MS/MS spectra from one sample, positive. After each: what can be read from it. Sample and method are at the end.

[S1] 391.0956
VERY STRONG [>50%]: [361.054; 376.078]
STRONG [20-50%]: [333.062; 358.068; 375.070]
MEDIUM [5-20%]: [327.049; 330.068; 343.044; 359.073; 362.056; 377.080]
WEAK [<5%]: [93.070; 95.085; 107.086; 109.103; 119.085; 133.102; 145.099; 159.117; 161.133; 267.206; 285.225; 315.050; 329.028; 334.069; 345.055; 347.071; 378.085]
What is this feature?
Reads as metal adduct ion. Estimated probability 0.60. Eluted at 637 s.

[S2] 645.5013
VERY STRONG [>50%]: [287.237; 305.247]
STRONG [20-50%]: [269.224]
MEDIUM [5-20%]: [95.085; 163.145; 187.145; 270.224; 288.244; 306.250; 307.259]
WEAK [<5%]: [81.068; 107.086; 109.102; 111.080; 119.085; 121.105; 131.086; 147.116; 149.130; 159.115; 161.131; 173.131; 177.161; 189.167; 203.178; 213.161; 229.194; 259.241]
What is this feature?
Ion formula probably C40H69O6+. Estimated probability 0.66. Eluted at 722 s.
Annotated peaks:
- 305.247: C20H33O2+
- 287.237: C20H31O+
- 269.224: C20H29+
- 259.241: C19H31+
- 109.102: C8H13+
- 95.085: C7H11+

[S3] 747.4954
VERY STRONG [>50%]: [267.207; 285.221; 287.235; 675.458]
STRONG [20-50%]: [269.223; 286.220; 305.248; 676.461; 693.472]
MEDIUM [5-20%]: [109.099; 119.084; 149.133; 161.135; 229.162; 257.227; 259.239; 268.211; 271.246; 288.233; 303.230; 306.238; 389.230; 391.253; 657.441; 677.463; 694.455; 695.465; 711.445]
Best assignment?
C43H72O8P+; most likely C43H73O9P as [M+H-H2O]+. No structure assigned. Estimated probability 0.74. Eluted at 944 s.
Candidates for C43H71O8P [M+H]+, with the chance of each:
- CCC=CCC=CCC=CCC=CCC=CCCCC(=O)OC(COC(=O)CCCCCCCC=CCC=CCCCCC)COP(=O)(O)OCC, p=10%
- CCC=CCC=CCC=CCC=CCC=CCCCC(=O)OC(COC(=O)CCCCCCCC=CCC=CCCCCCC)COP(=O)(O)OC, p=9%
- not listed, p=81%
Annotated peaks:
- 695.465: C39H68O8P+ loss of C4H4
- 305.248: C20H33O2+
- 303.230: C20H31O2+
- 287.235: C20H31O+
- 285.221: C20H29O+
- 269.223: C20H29+
- 257.227: C19H29+
- 149.133: C11H17+
- 119.084: C9H11+

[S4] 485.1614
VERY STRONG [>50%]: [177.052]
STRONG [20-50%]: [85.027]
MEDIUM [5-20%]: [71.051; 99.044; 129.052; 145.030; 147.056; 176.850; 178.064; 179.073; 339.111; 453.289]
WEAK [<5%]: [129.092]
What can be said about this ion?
Composition C22H29O12+; not identified further. Some main peaks are unassigned, so the spectrum may be mixed. Eluted at 463 s.

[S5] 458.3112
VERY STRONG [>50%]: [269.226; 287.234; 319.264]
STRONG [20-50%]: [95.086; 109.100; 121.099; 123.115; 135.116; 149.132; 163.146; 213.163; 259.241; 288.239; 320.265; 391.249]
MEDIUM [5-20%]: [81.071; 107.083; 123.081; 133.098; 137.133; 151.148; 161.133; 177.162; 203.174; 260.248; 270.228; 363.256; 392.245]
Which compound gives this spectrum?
Ion formula probably C24H44NO7+. Estimated probability 0.63. Eluted at 860 s.
Candidates, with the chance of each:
- CC(CCC1C(C)(O)CCC2C(C)(COC(=O)CCC(=O)O)CCCC12C)CC(=O)O as [M+NH4]+, p=9%
- CC1(C)CCCC2(C)C1CCC(C)(O)C2CCOC(=O)CCC(=O)NC(CO)(CO)CO as [M+H]+, p=4%
- not listed, p=87%
Annotated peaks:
- 392.245: C22H34NO5+ loss of C2H10O2
- 391.249: C23H35O5+ loss of CH9NO2
- 363.256: C22H35O4+ loss of C2H9NO3
- 319.264: C21H35O2+ loss of C3H9NO5
- 259.241: C19H31+ loss of C5H13NO7
- 213.163: C16H21+
- 177.162: C13H21+
- 161.133: C12H17+
- 151.148: C11H19+
- 149.132: C11H17+
- 137.133: C10H17+
- 135.116: C10H15+
- 123.115: C9H15+
- 123.081: C8H11O+
- 109.100: C8H13+
- 95.086: C7H11+
- 81.071: C6H9+

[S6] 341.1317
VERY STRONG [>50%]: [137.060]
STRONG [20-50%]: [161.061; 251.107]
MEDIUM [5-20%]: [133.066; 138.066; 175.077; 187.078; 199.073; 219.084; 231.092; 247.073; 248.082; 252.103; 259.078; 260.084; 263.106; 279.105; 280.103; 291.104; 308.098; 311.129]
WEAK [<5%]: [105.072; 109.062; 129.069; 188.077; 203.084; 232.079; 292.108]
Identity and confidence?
Ion formula probably C15H21N2O7+. The call may need more than this one scan. Estimated probability 0.60. Eluted at 380 s.
Annotated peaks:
- 247.073: C12H11N2O4+ loss of C3H10O3
- 232.079: C9H14NO6+ loss of C6H7NO
- 219.084: C9H15O6+ loss of C6H6N2O
- 175.077: C11H11O2+ loss of C4H10N2O5
- 161.061: C10H9O2+ loss of C5H12N2O5
- 137.060: C8H9O2+
- 133.066: C9H9O+
- 129.069: C10H9+
- 109.062: C2H9N2O3+

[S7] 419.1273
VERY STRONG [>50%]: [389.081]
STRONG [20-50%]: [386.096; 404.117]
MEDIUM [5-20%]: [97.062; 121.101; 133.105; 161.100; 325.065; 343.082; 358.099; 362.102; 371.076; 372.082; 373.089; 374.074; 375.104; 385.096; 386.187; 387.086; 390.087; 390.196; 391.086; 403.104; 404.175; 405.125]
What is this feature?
Probably not a sample metabolite as such: iron adduct ion, FeC16H29NO8+. Estimated probability 0.66. Eluted at 627 s.

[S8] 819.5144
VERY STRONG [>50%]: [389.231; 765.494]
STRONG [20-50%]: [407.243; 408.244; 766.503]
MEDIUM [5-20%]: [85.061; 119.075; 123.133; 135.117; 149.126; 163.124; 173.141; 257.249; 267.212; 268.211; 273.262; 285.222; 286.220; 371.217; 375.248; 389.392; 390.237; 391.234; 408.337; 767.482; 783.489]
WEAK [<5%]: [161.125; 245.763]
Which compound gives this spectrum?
Ion formula probably C46H76O10P+. Eluted at 1056 s.
Annotated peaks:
- 783.489: C46H72O8P+ loss of 2 H2O
- 767.482: C42H72O10P+ loss of C4H4
- 407.243: C23H35O6+
- 285.222: C20H29O+
- 267.212: C20H27+
- 257.249: C16H33O2+
- 135.117: C10H15+

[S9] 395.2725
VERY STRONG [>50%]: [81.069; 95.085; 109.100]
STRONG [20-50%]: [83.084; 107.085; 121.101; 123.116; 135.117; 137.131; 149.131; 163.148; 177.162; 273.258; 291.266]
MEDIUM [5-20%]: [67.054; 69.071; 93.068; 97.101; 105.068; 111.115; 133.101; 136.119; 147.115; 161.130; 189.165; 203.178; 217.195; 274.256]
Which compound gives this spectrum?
Ion formula probably C23H39O5+. Estimated probability 0.78. Eluted at 722 s.
Annotated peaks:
- 291.266: C20H35O+ loss of C3H4O4
- 273.258: C20H33+ loss of C3H6O5
- 217.195: C16H25+ loss of C7H14O5
- 203.178: C15H23+ loss of C8H16O5
- 189.165: C14H21+
- 177.162: C13H21+
- 163.148: C12H19+
- 149.131: C11H17+
- 137.131: C10H17+
- 135.117: C10H15+
- 133.101: C10H13+
- 123.116: C9H15+
- 111.115: C8H15+
- 109.100: C8H13+
- 107.085: C8H11+
- 105.068: C8H9+
- 97.101: C7H13+
- 95.085: C7H11+
- 93.068: C7H9+
- 83.084: C6H11+
- 81.069: C6H9+
- 69.071: C5H9+
- 67.054: C5H7+

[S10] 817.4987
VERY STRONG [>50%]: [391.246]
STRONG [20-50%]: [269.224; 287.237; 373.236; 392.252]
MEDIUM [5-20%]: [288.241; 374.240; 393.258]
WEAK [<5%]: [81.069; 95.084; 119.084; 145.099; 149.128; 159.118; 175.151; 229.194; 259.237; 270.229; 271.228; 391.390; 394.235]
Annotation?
Ion formula probably C46H74O10P+. Eluted at 775 s.
Annotated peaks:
- 287.237: C20H31O+
- 269.224: C20H29+
- 159.118: C12H15+
- 119.084: C9H11+

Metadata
Species: Eremophila galeata
MS platform: micrOTOF-Q II
Study design: Leaf extracts of 291 species and subspecies of the plant tribe Myoporeae, mainly Eremophila, were profiled by untargeted LC-MS/MS to build a molecular network of chemical diversity. Samples are grouped by phylogenetic clade, leaf traits, pollination, distribution and traditional use. Pooled QC samples are included.
Sample: setting: eremean; material: leaf extract; phylogenetic clade: h11
Project: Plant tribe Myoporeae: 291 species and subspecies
